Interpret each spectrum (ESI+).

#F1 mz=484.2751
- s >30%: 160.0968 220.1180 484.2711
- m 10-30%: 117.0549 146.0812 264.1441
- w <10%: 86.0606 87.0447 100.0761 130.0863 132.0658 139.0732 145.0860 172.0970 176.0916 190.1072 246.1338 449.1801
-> Tentative formulas, best first: C21H42NO11+, score 0.83. Assuming C21H42NO11+: peaks explained: 264.1441 C11H22NO6+, 246.1338 C11H20NO5+, 220.1180 C9H18NO5+, 190.1072 C8H16NO4+, 176.0916 C7H14NO4+, 172.0970 C8H14NO3+, 160.0968 C7H14NO3+, 145.0860 C7H13O3+, 117.0549 C5H9O3+, 87.0447 C4H7O2+. It comes off at 4.8 min.

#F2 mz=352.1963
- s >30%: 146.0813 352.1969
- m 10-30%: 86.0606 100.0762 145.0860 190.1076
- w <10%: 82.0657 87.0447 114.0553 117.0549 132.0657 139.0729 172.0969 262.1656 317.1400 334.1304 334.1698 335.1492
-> By mass alone: 172.0969 C8H14NO3+, 146.0813 C6H12NO3+, 145.0860 C7H13O3+, 132.0657 C5H10NO3+, 117.0549 C5H9O3+, 114.0553 C5H8NO2+, 100.0762 C5H10NO+. It comes off at 3.9 min.

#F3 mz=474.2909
- s >30%: 103.0758 [C5H11O2+] 117.0549 [C5H9O3+]
- m 10-30%: 147.1016 [C7H15O3+]
- w <10%: 89.0603 [C4H9O2+] 133.0859 161.0809 [C7H13O4+]
-> [M+NH4]+ of C20H40O11; best candidate, uncertain: COCCOCCOCCOCCOCCOCCOCCOCCOCC(=O)OC. Likely class: Carboxylic acids and derivatives. Estimated probability 0.68. It comes off at 5.2 min.
Ranked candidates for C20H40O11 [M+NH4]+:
COCCOCCOCCOCCOCCOCCOCCOCCOCC(=O)OC (0.68)
COCCOCCOCCOCCOCCOCCOCCOCCOCCC(=O)O (0.05)
something else (0.27)

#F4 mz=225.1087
- s >30%: 163.0726 [C8H12NaO2+]
- m 10-30%: 165.0898 207.1014 225.1087 [C10H18NaO4+ (precursor)]
- w <10%: 99.0445 107.0858 [C8H11+] 109.0651 119.0857 [C9H11+] 121.1014 123.0806 [C8H11O+] 133.1012 [C10H13+] 137.0961 [C9H13O+] 147.0805 [C10H11O+] 151.0755 [C9H11O2+] 161.0961 179.1065 193.0850 207.1374
-> Best ion formula, uncertain: C10H18NaO4+. This spectrum alone may not be enough to confirm it. Estimated probability 0.68. It comes off at 5.4 min.

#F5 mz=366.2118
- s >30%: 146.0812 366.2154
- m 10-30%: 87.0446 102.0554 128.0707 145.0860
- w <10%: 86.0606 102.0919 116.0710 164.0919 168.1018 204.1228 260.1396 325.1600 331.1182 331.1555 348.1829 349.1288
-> Tentative formulas, best first: C16H32NO8+, score 0.83. Assuming C16H32NO8+: peaks explained: 204.1228 C9H18NO4+, 168.1018 C9H14NO2+, 164.0919 C6H14NO4+, 145.0860 C7H13O3+, 87.0446 C4H7O2+. It comes off at 4.4 min.

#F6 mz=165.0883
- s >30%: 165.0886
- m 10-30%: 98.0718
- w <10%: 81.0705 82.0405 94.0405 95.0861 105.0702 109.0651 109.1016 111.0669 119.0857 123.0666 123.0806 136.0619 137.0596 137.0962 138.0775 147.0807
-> Best ion formula, uncertain: C6H9N6+. It comes off at 4.6 min.

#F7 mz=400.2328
- s >30%: 117.0548 [C5H9O3+] 131.0704 [C6H11O3+]
- m 10-30%: 89.0602 [C4H9O2+] 133.0860 [C6H13O3+] 400.2351 [C20H34NO7+ (precursor)]
- w <10%: 75.0447 [C3H7O2+] 87.0446 103.0757 [C5H11O2+] 115.0756 147.1015 161.0809 [C7H13O4+] 168.1018 [C9H14NO2+] 175.0970 186.1125 [C9H16NO3+] 191.1276 347.1509 365.1617 383.2675
-> Best ion formula, uncertain: C20H34NO7+. Estimated probability 0.81. It comes off at 5.1 min.

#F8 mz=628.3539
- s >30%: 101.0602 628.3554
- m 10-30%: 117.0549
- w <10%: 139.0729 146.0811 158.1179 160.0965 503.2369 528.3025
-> By mass alone: 117.0549 C5H9O3+, 101.0602 C5H9O2+. It comes off at 5.4 min.

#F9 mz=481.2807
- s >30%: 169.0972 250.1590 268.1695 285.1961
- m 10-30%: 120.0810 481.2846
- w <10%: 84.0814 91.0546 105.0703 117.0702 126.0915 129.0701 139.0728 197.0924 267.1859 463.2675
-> Tentative formulas, best first: C27H37N4O4+, score 0.56. If right, neutral C27H36N4O4, [M+H]+. Assuming C27H37N4O4+: fragment formulas: 285.1961 C18H25N2O+, 268.1695 C18H22NO+, 250.1590 C18H20N+, 197.0924 C9H13N2O3+, 169.0972 C8H13N2O2+, 126.0915 C7H12NO+, 120.0810 C8H10N+, 117.0702 C9H9+, 91.0546 C7H7+, 84.0814 C5H10N+. It comes off at 5.5 min.

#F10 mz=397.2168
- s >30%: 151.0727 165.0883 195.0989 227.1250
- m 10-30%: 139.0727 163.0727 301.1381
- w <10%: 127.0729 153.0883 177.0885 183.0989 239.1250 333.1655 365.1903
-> No confident match or formula. It comes off at 3.6 min.

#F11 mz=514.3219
- s >30%: 160.0968 [C7H14NO3+] 514.3228 [C23H48NO11+ (precursor)]
- m 10-30%: 117.0549 [C5H9O3+] 212.1182
- w <10%: 86.0606 146.0811 [C6H12NO3+] 172.0970 [C8H14NO3+] 186.1125 [C9H16NO3+] 204.1230 [C9H18NO4+] 278.1597 [C12H24NO6+] 304.1752 322.1859 [C14H28NO7+] 336.2014 362.2180 380.2276 [C17H34NO8+] 424.2894 438.2697 496.3132 [C23H46NO10+]
-> C23H48NO11+; most likely C23H47NO11 as [M+H]+. No structure assigned. Estimated probability 0.89. It comes off at 4.4 min.

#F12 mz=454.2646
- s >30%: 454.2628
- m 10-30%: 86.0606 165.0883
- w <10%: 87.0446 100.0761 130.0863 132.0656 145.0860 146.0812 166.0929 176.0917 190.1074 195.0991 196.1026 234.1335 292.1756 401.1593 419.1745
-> By mass alone: 146.0812 C6H12NO3+, 145.0860 C7H13O3+, 132.0656 C5H10NO3+, 130.0863 C6H12NO2+, 100.0761 C5H10NO+, 87.0446 C4H7O2+, 86.0606 C4H8NO+. It comes off at 5.1 min.

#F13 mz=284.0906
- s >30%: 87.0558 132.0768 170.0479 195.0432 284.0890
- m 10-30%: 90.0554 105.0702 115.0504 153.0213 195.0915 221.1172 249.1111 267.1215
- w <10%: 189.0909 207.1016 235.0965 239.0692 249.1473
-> Tentative formulas, best first: C11H15ClN5O2+, score 0.71; C8H18N3O6S+, score 0.15. If right, neutral C11H14ClN5O2, [M+H]+. Assuming C11H15ClN5O2+: fragments: 239.0692 C10H12ClN4O+, 195.0432 C8H8ClN4+, 170.0479 C7H9ClN3+, 153.0213 C7H6ClN2+, 132.0768 C4H10N3O2+, 115.0504 C4H7N2O2+, 105.0702 C8H9+, 90.0554 C3H8NO2+, 87.0558 C3H7N2O+. It comes off at 5.4 min.

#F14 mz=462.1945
- s >30%: 462.1940 [C18H33NNaO11+ (precursor)]
- m 10-30%: 89.0602 [C4H9O2+] 133.0860 [C6H13O3+] 404.1889 [C16H31NNaO9+]
- w <10%: 101.0601 [C5H9O2+] 111.0056 [C3H4NaO3+] 140.0445 145.0859 [C7H13O3+] 155.0315 [C5H8NaO4+] 183.0628 [C7H12NaO4+] 199.0577 [C7H12NaO5+] 227.0889 [C9H16NaO5+] 256.1152 [C10H19NNaO5+] 258.1308 [C10H21NNaO5+] 271.1153 [C11H20NaO6+] 386.1781 [C16H29NNaO8+] 418.2047 [C17H33NNaO9+] 445.2646
-> C18H33NNaO11+; most likely C18H33NO11 as [M+Na]+. No structure assigned. Likely class: Carboxylic acids and derivatives. Another ion of the same compound would help confirm this. Estimated probability 0.82. It comes off at 3.6 min.

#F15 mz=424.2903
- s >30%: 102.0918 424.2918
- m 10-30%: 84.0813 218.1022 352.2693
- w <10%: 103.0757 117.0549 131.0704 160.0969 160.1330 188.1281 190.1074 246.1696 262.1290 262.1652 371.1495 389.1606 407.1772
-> Tentative formulas, best first: C20H42NO8+, score 0.77. Assuming C20H42NO8+: peaks explained: 352.2693 C17H38NO6+, 262.1652 C12H24NO5+, 246.1696 C12H24NO4+, 218.1022 C9H16NO5+, 190.1074 C8H16NO4+, 188.1281 C9H18NO3+, 160.1330 C8H18NO2+, 160.0969 C7H14NO3+, 131.0704 C6H11O3+, 117.0549 C5H9O3+, 103.0757 C5H11O2+. It comes off at 4.9 min.

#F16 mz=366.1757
- s >30%: 100.1125 [C6H14N+] 117.0549 [C5H9O3+] 232.1178 [C10H18NO5+] 276.1441 [C12H22NO6+] 366.1748 [C15H28NO9+ (precursor)]
- m 10-30%: 160.0968 [C7H14NO3+] 306.1543 [C13H24NO7+]
- w <10%: 82.0657 [C5H8N+] 84.0814 96.0812 100.0762 101.0601 116.0708 [C5H10NO2+] 142.0863 [C7H12NO2+] 146.0811 [C6H12NO3+] 165.0886 172.0966 [C8H14NO3+] 186.1125
-> Tentatively COC(=O)COCCN(CCOCOC(C)=O)CCOCC(=O)OC or a related isomer (C15H27NO9, [M+H]+). Estimated probability 0.50. It comes off at 3.6 min.

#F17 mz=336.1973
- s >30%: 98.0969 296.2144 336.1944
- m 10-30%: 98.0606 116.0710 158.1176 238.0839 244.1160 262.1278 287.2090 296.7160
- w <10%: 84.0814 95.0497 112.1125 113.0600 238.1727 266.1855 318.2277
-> By mass alone: 158.1176 C8H16NO2+, 116.0710 C5H10NO2+, 113.0600 C6H9O2+, 112.1125 C7H14N+, 98.0969 C6H12N+, 98.0606 C5H8NO+, 95.0497 C6H7O+. It comes off at 3.5 min.

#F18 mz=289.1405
- s >30%: 151.0726 [C7H12NaO2+] 165.0882 [C8H14NaO2+] 195.0988 [C9H16NaO3+]
- m 10-30%: 289.1398 [C15H22NaO4+ (precursor)]
- w <10%: 93.0339 139.0726 148.0616 159.1167 [C12H15+] 227.1249
-> Best ion formula, uncertain: C15H22NaO4+. Another ion of the same compound would help confirm this. Estimated probability 0.89. It comes off at 4.5 min.

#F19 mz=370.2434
- s >30%: 117.0549 [C5H9O3+] 131.0704 [C6H11O3+] 145.0859 [C7H13O3+]
- m 10-30%: 89.0602 [C4H9O2+] 103.0757 [C5H11O2+] 117.0912 [C6H13O2+] 275.1273 289.1426 307.1533 317.1376 335.1480 353.1585
- w <10%: 147.1016 [C7H15O3+] 161.0809 [C7H13O4+] 229.1224 257.1169 303.1220 321.1330
-> C16H36NO8+; most likely C16H32O8 as [M+NH4]+. No structure assigned. Estimated probability 0.87. It comes off at 5.6 min.

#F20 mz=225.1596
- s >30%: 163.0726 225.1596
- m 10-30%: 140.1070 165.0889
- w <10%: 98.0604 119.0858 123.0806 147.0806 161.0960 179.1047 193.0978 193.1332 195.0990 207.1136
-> Best ion formula, uncertain: C12H21N2O2+. Another ion of the same compound would help confirm this. Much of the strong signal is not assigned to this ion. It comes off at 3.8 min.

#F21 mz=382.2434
- s >30%: 382.2445 [C17H36NO8+ (precursor)]
- m 10-30%: 118.0865 [C5H12NO2+] 146.0812 [C6H12NO3+]
- w <10%: 86.0607 [C4H8NO+] 87.0447 [C4H7O2+] 100.0762 [C5H10NO+] 117.0549 [C5H9O3+] 144.1016 [C7H14NO2+] 162.1124 [C7H16NO3+] 172.0970 [C8H14NO3+] 190.1074 [C8H16NO4+] 195.1139 301.1442 329.1399 347.1127 347.1508 365.1245 365.1618
-> Best ion formula, uncertain: C17H36NO8+. Another ion of the same compound would help confirm this. Estimated probability 0.78. It comes off at 4.1 min.

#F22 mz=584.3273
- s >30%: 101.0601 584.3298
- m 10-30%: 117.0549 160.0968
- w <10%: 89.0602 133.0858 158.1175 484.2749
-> By mass alone: 160.0968 C7H14NO3+, 117.0549 C5H9O3+, 101.0601 C5H9O2+. It comes off at 5.2 min.

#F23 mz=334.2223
- s >30%: 334.2232 [C16H32NO6+ (precursor)]
- m 10-30%: 114.0916 [C6H12NO+]
- w <10%: 83.0497 85.0653 [C5H9O+] 87.0446 [C4H7O2+] 96.0812 [C6H10N+] 111.0444 132.1019 [C6H14NO2+] 145.0859 [C7H13O3+] 172.1331 [C9H18NO2+] 190.1439 194.1537 281.1399 292.1212 302.1483 316.1229 316.1585 316.2194
-> Best ion formula, uncertain: C16H32NO6+. Estimated probability 0.56. It comes off at 4.7 min.

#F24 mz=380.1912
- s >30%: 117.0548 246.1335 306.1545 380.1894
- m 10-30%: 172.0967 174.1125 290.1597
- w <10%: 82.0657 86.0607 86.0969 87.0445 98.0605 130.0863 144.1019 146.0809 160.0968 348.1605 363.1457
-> Tentative formulas, best first: C16H30NO9+, score 0.87. Assuming C16H30NO9+: peaks explained: 306.1545 C13H24NO7+, 290.1597 C13H24NO6+, 246.1335 C11H20NO5+, 174.1125 C8H16NO3+, 172.0967 C8H14NO3+, 160.0968 C7H14NO3+, 117.0548 C5H9O3+. It comes off at 3.6 min.

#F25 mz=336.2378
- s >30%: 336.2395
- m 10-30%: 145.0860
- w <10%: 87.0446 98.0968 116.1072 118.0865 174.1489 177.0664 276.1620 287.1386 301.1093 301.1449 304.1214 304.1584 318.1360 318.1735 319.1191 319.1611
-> Best ion formula, uncertain: C16H34NO6+. Another ion of the same compound would help confirm this. It comes off at 5.2 min.

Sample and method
Source given for the study: environmental samples
MS platform: Q Exactive
Preparation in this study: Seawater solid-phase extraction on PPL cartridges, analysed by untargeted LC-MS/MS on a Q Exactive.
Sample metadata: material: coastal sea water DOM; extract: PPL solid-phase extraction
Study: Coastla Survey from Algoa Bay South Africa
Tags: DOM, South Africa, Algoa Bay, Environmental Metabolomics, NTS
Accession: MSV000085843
